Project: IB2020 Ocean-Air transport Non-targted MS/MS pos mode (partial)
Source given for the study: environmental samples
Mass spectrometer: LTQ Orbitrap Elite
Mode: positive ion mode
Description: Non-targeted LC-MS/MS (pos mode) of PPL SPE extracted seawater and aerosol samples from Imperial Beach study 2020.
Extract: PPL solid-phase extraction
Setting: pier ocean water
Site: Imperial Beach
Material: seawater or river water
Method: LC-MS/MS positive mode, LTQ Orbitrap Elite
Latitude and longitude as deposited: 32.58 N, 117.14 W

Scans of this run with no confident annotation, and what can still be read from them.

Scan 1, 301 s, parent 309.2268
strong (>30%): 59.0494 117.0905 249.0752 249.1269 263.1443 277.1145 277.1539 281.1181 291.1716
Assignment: Best ion formula, uncertain: C15H33O6+.

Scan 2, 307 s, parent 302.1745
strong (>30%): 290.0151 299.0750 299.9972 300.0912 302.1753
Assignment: The ion is C18H24NO3+. This scan alone may not settle the call.

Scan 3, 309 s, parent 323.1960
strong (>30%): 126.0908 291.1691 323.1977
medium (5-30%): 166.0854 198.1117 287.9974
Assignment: Neutral losses: CH4O to 291.1691. Ranked ion formulas (unconfirmed): C17H27N2O4+ 0.75. If right, neutral C17H26N2O4, [M+H]+. Under C17H27N2O4+: main product ions: 291.1691 C16H23N2O3+, 198.1117 C10H16NO3+, 166.0854 C9H12NO2+, 126.0908 C7H12NO+. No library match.

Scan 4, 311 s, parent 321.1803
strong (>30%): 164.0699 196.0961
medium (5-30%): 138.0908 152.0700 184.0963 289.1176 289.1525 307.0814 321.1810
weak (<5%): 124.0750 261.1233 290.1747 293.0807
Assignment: The ion is C17H25N2O4+. This scan alone may not settle the call. (p = 0.92).
Peak assignments: 321.1810: C17H25N2O4+ (precursor); 196.0961: C10H14NO3+; 184.0963: C9H14NO3+; 164.0699: C9H10NO2+; 152.0700: C8H10NO2+; 138.0908: C8H12NO+

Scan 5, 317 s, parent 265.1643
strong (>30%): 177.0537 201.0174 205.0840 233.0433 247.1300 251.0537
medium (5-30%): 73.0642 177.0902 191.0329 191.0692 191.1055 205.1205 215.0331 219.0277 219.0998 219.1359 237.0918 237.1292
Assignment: The ion is C12H25O6+. This scan alone may not settle the call.

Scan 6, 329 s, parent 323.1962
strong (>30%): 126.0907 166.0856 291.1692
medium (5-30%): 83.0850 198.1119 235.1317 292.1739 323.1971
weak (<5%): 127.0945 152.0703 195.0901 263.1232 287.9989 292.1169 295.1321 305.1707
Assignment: C17H27N2O4+; most likely C17H26N2O4 as [M+H]+. No structure assigned. (p = 0.74).
Peak assignments: 323.1971: C17H27N2O4+ (precursor); 291.1692: C16H23N2O3+ (loss of CH4O); 235.1317: C14H19O3+ (loss of C3H8N2O); 198.1119: C10H16NO3+; 166.0856: C9H12NO2+; 126.0907: C7H12NO+; 83.0850: C6H11+

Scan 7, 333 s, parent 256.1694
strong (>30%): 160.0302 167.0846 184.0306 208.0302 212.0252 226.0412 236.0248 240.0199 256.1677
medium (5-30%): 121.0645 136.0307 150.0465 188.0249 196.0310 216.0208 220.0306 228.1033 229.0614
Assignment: Best ion formula, uncertain: C17H22NO+.

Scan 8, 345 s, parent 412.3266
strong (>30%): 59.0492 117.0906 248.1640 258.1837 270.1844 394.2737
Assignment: The ion is C20H46NO7+. This scan alone may not settle the call.

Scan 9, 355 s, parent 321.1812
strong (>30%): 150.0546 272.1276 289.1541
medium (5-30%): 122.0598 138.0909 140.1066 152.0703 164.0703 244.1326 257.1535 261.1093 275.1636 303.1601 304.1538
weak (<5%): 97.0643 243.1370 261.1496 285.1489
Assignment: C17H25N2O4+; most likely C17H24N2O4 as [M+H]+. No structure assigned. (p = 0.83).
Peak assignments: 304.1538: C17H22NO4+ (loss of NH3); 289.1541: C16H21N2O3+ (loss of CH4O); 272.1276: C16H18NO3+ (loss of CH7NO); 244.1326: C15H18NO2+ (loss of C2H7NO2); 243.1370: C16H19O2+ (loss of CH6N2O2); 164.0703: C9H10NO2+; 152.0703: C8H10NO2+; 150.0546: C8H8NO2+; 140.1066: C8H14NO+; 138.0909: C8H12NO+; 122.0598: C7H8NO+; 97.0643: C6H9O+

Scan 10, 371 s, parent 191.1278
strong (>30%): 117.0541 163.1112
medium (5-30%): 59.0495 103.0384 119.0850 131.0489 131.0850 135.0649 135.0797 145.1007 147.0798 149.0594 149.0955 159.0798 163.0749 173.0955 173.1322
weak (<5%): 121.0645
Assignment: Best ion formula, uncertain: C9H19O4+. The call may need more than this one scan.

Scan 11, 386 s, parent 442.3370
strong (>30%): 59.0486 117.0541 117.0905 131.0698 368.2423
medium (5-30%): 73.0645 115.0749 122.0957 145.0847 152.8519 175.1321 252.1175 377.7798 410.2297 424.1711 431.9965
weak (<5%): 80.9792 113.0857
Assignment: [M+NH4]+ of C21H44O8; best candidate, uncertain: PPG (7), CC(O)COC(C)COC(C)COC(C)COC(C)COC(C)COC(C)CO. (p = 0.62).
Ranked candidates for C21H44O8 [M+NH4]+: PPG (7), CC(O)COC(C)COC(C)COC(C)COC(C)COC(C)COC(C)CO: 0.62; not listed: 0.38
Peak assignments: 175.1321: C9H19O3+; 145.0847: C7H13O3+; 131.0698: C6H11O3+; 117.0905: C6H13O2+; 117.0541: C5H9O3+; 115.0749: C6H11O2+; 73.0645: C4H9O+; 59.0486: C3H7O+

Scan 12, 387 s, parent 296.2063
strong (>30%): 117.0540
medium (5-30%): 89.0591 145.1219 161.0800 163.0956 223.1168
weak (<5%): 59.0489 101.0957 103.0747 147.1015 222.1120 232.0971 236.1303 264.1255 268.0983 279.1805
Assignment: [M+NH4]+ of C13H26O6; best candidate, uncertain: methyl 2-[2-[2-(2-butoxyethoxy)ethoxy]ethoxy]acetate, CCCCOCCOCCOCCOCC(=O)OC. (p = 0.65).
Ranked candidates for C13H26O6 [M+NH4]+: methyl 2-[2-[2-(2-butoxyethoxy)ethoxy]ethoxy]acetate, CCCCOCCOCCOCCOCC(=O)OC: 0.65; not listed: 0.35
Peak assignments: 223.1168: C9H19O6+ (loss of C4H11N); 163.0956: C7H15O4+; 161.0800: C7H13O4+; 145.1219: C8H17O2+; 117.0540: C5H9O3+; 89.0591: C4H9O2+

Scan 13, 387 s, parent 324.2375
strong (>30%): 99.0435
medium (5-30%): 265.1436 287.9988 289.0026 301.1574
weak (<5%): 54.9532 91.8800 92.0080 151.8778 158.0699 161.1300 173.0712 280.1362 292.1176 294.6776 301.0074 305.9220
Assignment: C15H34NO6+; most likely C15H30O6 as [M+NH4]+. No structure assigned. This scan alone may not settle the call. (p = 0.90).
Peak assignments: 99.0435: C5H7O2+

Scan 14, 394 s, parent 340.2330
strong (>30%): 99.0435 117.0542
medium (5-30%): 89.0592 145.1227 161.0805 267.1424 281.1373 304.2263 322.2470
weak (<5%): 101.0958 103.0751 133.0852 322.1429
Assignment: Ranked ion formulas (unconfirmed): C15H34NO7+ 0.74. Under C15H34NO7+: fragments: 267.1424 C11H23O7+, 161.0805 C7H13O4+, 145.1227 C8H17O2+, 133.0852 C6H13O3+, 117.0542 C5H9O3+, 103.0751 C5H11O2+, 101.0958 C6H13O+, 99.0435 C5H7O2+, 89.0592 C4H9O2+. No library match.

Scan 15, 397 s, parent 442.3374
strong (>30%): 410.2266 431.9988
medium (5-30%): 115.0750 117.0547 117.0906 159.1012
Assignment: The ion is C21H48NO8+. This scan alone may not settle the call.

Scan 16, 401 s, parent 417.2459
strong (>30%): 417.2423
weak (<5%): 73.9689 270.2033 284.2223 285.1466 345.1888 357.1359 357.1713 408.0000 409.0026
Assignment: Best ion formula, uncertain: C19H38NaO8+. This scan alone may not settle the call.

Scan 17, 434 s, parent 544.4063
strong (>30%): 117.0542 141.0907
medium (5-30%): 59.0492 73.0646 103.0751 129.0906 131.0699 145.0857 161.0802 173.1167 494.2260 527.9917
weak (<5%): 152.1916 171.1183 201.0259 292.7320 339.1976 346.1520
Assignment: C26H58NO10+; most likely C26H54O10 as [M+NH4]+. No structure assigned. (p = 0.72).
Peak assignments: 173.1167: C9H17O3+; 161.0802: C7H13O4+; 145.0857: C7H13O3+; 141.0907: C8H13O2+; 131.0699: C6H11O3+; 129.0906: C7H13O2+; 117.0542: C5H9O3+; 103.0751: C5H11O2+; 73.0646: C4H9O+; 59.0492: C3H7O+

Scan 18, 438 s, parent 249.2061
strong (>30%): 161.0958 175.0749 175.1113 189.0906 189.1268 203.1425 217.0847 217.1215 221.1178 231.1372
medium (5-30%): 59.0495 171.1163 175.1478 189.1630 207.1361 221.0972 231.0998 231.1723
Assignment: Best ion formula, uncertain: C13H29O4+. The call may need more than this one scan.

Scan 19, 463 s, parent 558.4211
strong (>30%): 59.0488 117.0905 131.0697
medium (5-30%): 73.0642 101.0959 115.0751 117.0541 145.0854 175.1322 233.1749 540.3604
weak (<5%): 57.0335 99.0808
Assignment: Likely PPG (9), CC(O)COC(C)COC(C)COC(C)COC(C)COC(C)COC(C)COC(C)COC(C)CO (C27H56O10, [M+NH4]+). Likely class: Organooxygen compounds. (p = 0.88).
Ranked candidates for C27H56O10 [M+NH4]+: PPG (9), CC(O)COC(C)COC(C)COC(C)COC(C)COC(C)COC(C)COC(C)COC(C)CO: 0.88; not listed: 0.12
Peak assignments: 175.1322: C9H19O3+; 145.0854: C7H13O3+; 131.0697: C6H11O3+; 117.0905: C6H13O2+; 117.0541: C5H9O3+; 115.0751: C6H11O2+; 101.0959: C6H13O+; 99.0808: C6H11O+; 73.0642: C4H9O+; 59.0488: C3H7O+; 57.0335: C3H5O+

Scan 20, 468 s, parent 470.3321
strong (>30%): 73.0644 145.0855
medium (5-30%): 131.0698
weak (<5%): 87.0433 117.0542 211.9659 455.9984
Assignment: C22H48NO9+; most likely C22H44O9 as [M+NH4]+. No structure assigned. (p = 0.76).
Ranked candidates for C22H44O9 [M+NH4]+: CCOC(=O)CCOCCOCCOCCOCCOCCOCCOCC(C)CC: 0.13; CCCCCOCCOCCOCCOCCOCCOCCOCCC(=O)OCC: 0.05; not listed: 0.82
Peak assignments: 145.0855: C7H13O3+; 131.0698: C6H11O3+; 73.0644: C4H9O+

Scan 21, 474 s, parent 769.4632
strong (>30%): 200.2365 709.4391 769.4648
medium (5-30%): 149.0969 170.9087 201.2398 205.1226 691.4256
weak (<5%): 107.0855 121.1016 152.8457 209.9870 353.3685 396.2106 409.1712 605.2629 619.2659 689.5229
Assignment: Neutral losses: C2H4O2 to 709.4391. Low-mass fragments fit 107.0855 C8H11+. No formula scored well. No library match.

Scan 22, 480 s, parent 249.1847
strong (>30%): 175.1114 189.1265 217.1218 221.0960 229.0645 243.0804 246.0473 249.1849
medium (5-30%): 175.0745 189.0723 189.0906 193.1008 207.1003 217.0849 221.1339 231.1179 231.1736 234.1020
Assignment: The ion is C16H25O2+. This scan alone may not settle the call.

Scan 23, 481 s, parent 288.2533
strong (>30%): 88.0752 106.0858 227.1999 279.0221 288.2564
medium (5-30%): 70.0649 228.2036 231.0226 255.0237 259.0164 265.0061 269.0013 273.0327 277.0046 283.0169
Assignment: [M+H]+ of C16H33NO3; a weak lead is Lauryl diethanolamide, CCCCCCCCCCCC(=O)N(CCO)CCO or something close to it. Likely class: Fatty Acyls. This scan alone may not settle the call. (p = 0.56).
Ranked candidates for C16H33NO3 [M+H]+: Lauryl diethanolamide, CCCCCCCCCCCC(=O)N(CCO)CCO: 0.56; 2-(2-hydroxyethylamino)ethyl dodecanoate, CCCCCCCCCCCC(=O)OCCNCCO: 0.05; not listed: 0.39
Peak assignments: 227.1999: C14H27O2+ (loss of C2H7NO); 106.0858: C4H12NO2+; 88.0752: C4H10NO+; 70.0649: C4H8N+

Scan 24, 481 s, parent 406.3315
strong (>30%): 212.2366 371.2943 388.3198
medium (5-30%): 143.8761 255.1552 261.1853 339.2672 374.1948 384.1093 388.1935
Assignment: Best ion formula, uncertain: C25H44NO3+. This scan alone may not settle the call. (p = 0.73).
Ranked candidates for C25H43NO3 [M+H]+: Minaxolone, CCOC1CC2(C)C(CCC3C4CCC(C(C)=O)C4(C)CC(N(C)C)C32)CC1O: 0.22; not listed: 0.78
Peak assignments: 388.3198: C25H42NO2+ (loss of H2O); 339.2672: C24H35O+ (loss of CH9NO2); 212.2366: C14H30N+

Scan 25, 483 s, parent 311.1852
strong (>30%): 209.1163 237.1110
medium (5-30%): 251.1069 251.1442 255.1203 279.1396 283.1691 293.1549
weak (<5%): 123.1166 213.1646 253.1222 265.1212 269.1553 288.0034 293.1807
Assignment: The ion is C17H27O5+. This scan alone may not settle the call. (p = 0.91).
Ranked candidates for C17H26O5 [M+H]+: Portentol, CC1OC2(C(C)C(O)C1C)C(C)C1OC(=O)C2(C)C(=O)C1C: 0.15; not listed: 0.85
Peak assignments: 237.1110: C13H17O4+ (loss of C4H10O); 209.1163: C12H17O3+
